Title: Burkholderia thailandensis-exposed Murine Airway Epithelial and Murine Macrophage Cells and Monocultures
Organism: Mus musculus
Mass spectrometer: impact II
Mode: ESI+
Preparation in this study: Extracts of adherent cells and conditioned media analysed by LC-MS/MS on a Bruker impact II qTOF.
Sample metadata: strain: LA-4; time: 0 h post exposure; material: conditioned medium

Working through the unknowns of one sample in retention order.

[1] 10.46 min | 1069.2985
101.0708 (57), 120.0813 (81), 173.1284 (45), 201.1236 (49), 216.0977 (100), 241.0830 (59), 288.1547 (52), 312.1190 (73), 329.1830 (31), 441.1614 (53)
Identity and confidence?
Small ions: 173.1284 C8H17N2O2+, 120.0813 C8H10N+, 101.0708 C4H9N2O+. Possible markers: 120.0813 (phenylalanine immonium). No formula scored well. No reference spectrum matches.

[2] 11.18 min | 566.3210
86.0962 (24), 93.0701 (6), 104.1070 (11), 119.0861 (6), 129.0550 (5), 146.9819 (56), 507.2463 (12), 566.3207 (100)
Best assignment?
Ion C28H50NNaO7P+, likely [M+Na]+ of C28H50NO7P; structure open.
Peak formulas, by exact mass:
m/z 86.0962 C5H12N+
m/z 93.0701 C7H9+
m/z 104.1070 C5H14NO+
m/z 119.0861 C9H11+
m/z 129.0550 C6H9O3+
m/z 146.9819 C2H5NaO4P+
m/z 566.3207 C28H50NNaO7P+ (precursor)

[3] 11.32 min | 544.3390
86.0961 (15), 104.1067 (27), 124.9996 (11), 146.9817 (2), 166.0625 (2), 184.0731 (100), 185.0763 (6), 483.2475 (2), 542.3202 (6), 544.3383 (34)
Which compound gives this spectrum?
Tentatively the lipid LPC 20:4 (C28H50NO7P, [M+H]+).
Peak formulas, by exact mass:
m/z 86.0961 C5H12N+
m/z 104.1067 C5H14NO+
m/z 124.9996 C2H6O4P+
m/z 184.0731 C5H15NO4P+
m/z 544.3383 C28H51NO7P+ (precursor)

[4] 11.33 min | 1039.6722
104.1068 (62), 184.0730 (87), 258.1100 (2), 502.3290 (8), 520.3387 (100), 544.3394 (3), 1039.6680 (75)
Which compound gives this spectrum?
Ion formula probably C52H101N2O14P2+. Class: Glycerophospholipids.
Peak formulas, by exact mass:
m/z 104.1068 C5H14NO+
m/z 184.0730 C5H15NO4P+
m/z 502.3290 C26H49NO6P+
m/z 1039.6680 C52H101N2O14P2+ (precursor)

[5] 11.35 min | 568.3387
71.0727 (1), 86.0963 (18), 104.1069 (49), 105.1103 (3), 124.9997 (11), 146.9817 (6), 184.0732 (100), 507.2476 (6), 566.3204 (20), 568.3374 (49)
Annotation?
Tentatively the lipid LPC 22:6 (C30H50NO7P, [M+H]+).
Peak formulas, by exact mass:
m/z 86.0963 C5H12N+
m/z 104.1069 C5H14NO+
m/z 124.9997 C2H6O4P+
m/z 184.0732 C5H15NO4P+
m/z 568.3374 C30H51NO7P+ (precursor)

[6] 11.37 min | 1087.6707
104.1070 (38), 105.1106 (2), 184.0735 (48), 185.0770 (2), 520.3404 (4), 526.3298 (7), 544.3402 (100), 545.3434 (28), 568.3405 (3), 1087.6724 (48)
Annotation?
Ion formula C56H101N2O14P2+; adduct and structure open.

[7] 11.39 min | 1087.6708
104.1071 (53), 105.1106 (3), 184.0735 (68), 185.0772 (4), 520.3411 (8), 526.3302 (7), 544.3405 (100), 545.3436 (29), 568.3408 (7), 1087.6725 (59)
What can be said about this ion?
Ion formula C56H101N2O14P2+; adduct and structure open.

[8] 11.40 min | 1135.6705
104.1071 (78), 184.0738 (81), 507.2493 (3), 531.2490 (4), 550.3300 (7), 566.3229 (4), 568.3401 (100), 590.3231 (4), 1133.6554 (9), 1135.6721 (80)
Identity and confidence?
Ion formula C60H101N2O14P2+; adduct and structure open.
Peak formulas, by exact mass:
m/z 104.1071 C5H14NO+
m/z 184.0738 C5H15NO4P+
m/z 1135.6721 C60H101N2O14P2+ (precursor)

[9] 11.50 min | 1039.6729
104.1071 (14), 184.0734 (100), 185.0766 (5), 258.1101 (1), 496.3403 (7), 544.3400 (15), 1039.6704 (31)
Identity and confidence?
Tentatively the lipid LPC 18:2 (C26H50NO7P, [2M+H]+). Another ion of the same compound would help confirm this.
Peak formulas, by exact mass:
m/z 104.1071 C5H14NO+
m/z 184.0734 C5H15NO4P+
m/z 496.3403 C24H51NO7P+
m/z 1039.6704 C52H101N2O14P2+ (precursor)

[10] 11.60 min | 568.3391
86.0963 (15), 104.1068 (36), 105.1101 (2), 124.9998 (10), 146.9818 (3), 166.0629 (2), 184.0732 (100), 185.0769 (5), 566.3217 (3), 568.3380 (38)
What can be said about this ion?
Tentatively the lipid LPC 22:6 (C30H50NO7P, [M+H]+).
Peak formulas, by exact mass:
m/z 86.0963 C5H12N+
m/z 104.1068 C5H14NO+
m/z 124.9998 C2H6O4P+
m/z 184.0732 C5H15NO4P+
m/z 568.3380 C30H51NO7P+ (precursor)

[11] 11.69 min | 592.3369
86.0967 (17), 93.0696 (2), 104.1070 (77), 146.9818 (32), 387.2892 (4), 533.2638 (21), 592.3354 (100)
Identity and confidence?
Probably LPC 22:5, C30H52NO7P, as [M+Na]+.
Peak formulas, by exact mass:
m/z 86.0967 C5H12N+
m/z 104.1070 C5H14NO+
m/z 146.9818 C2H5NaO4P+
m/z 387.2892 C25H39O3+
m/z 533.2638 C27H43NaO7P+
m/z 592.3354 C30H52NNaO7P+ (precursor)

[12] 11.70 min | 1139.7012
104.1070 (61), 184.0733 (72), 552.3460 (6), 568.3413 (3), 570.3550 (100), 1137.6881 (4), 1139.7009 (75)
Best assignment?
Ion formula probably C60H105N2O14P2+. Class: Glycerophospholipids.
Peak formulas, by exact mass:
m/z 104.1070 C5H14NO+
m/z 184.0733 C5H15NO4P+
m/z 1139.7009 C60H105N2O14P2+ (precursor)

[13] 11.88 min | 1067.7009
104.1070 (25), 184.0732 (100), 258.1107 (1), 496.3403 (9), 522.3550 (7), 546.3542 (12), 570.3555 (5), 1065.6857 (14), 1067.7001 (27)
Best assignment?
Tentatively the lipid LPC 19:2 (C27H52NO7P, [2M+H]+). Another ion of the same compound would help confirm this.
Peak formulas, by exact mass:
m/z 104.1070 C5H14NO+
m/z 184.0732 C5H15NO4P+
m/z 496.3403 C24H51NO7P+
m/z 1067.7001 C54H105N2O14P2+ (precursor)

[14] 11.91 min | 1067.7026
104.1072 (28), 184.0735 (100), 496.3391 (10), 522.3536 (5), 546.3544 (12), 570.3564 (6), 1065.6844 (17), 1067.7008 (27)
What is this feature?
Tentatively the lipid LPC 19:2 (C27H52NO7P, [2M+H]+). Another ion of the same compound would help confirm this.
Peak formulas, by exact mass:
m/z 104.1072 C5H14NO+
m/z 184.0735 C5H15NO4P+
m/z 496.3391 C24H51NO7P+
m/z 1067.7008 C54H105N2O14P2+ (precursor)

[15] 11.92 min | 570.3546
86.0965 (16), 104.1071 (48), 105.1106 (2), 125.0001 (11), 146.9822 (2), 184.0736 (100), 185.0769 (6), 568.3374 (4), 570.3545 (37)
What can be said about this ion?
Ion formula C30H53NO7P+; adduct and structure open.
Peak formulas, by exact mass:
m/z 86.0965 C5H12N+
m/z 104.1071 C5H14NO+
m/z 125.0001 C2H6O4P+
m/z 184.0736 C5H15NO4P+
m/z 570.3545 C30H53NO7P+ (precursor)
